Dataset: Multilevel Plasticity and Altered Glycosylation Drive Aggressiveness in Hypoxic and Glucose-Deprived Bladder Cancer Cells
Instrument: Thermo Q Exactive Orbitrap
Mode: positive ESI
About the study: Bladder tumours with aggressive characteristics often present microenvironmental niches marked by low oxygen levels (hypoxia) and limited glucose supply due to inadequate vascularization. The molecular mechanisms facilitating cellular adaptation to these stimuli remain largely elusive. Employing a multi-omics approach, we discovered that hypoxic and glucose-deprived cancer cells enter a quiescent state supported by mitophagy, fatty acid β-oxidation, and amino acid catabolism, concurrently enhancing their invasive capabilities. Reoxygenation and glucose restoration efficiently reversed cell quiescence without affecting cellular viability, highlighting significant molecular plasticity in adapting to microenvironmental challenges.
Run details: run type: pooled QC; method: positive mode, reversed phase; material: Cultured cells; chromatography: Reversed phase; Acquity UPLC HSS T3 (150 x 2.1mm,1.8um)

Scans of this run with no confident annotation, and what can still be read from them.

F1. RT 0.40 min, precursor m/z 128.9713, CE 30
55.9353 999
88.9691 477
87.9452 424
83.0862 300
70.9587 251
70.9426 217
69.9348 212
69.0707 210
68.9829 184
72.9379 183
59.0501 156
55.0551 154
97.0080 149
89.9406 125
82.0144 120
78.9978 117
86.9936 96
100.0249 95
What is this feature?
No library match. Formula: undetermined. The spectrum may be mixed.

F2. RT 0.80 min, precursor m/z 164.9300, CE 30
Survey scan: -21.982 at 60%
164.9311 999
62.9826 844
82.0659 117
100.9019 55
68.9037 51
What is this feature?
Reads as inorganic or metal-containing ion. Estimated probability 0.65.

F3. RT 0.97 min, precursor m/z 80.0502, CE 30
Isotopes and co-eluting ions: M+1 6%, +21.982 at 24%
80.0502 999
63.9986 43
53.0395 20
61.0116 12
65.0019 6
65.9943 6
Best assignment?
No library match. Formula: undetermined. Losses from the precursor: HCN to 53.0395. By mass alone: 53.0395 C4H5+.

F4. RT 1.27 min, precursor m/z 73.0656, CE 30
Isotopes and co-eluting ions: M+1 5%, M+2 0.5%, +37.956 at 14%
73.0655 999 precursor
55.0551 306 C4H7+ (loss of H2O)
55.0187 37
53.0030 36
57.0581 30
56.0588 20
58.0421 19
53.0395 17
51.2758 14
54.3485 14
What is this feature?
Best ion formula, uncertain: C4H9O+. Estimated probability 0.83.
Possible structures for C4H8O [M+H]+ (probability): 0.18 2-methylpropanal, CC(C)C=O; 0.14 Butanone, CCC(C)=O; 0.06 Butanal, CCCC=O; 0.62 not listed

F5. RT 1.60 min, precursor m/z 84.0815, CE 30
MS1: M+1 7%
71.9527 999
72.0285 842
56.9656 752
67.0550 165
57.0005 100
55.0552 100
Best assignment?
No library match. Formula: undetermined. Losses from the precursor: NH3 to 67.0550. By mass alone: 67.0550 C5H7+.

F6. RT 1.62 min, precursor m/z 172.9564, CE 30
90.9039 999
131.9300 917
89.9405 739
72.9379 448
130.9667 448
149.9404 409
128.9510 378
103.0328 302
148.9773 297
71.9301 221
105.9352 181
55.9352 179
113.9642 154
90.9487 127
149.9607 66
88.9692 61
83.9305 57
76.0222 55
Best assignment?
Reads as inorganic or metal-containing ion. Estimated probability 0.80. The spectrum may be mixed.

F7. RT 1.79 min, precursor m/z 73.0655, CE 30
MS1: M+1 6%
73.0656 999 precursor
55.0551 122 C4H7+ (loss of H2O)
55.0188 22
57.0343 21 C3H5O+ (loss of CH4)
68.5618 20
What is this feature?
Best ion formula, uncertain: C4H9O+. Estimated probability 0.72.
Possible structures for C4H8O [M+H]+ (probability): 0.07 Tetrahydrofuran, C1CCOC1; 0.07 Butanone, CCC(C)=O; 0.05 2-methylpropanal, CC(C)C=O; 0.81 not listed

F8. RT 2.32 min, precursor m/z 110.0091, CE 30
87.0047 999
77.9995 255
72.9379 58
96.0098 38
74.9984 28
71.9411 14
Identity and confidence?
Likely magnesium adduct ion: MgC3H4NO2+. Estimated probability 0.76. The spectrum may be mixed.
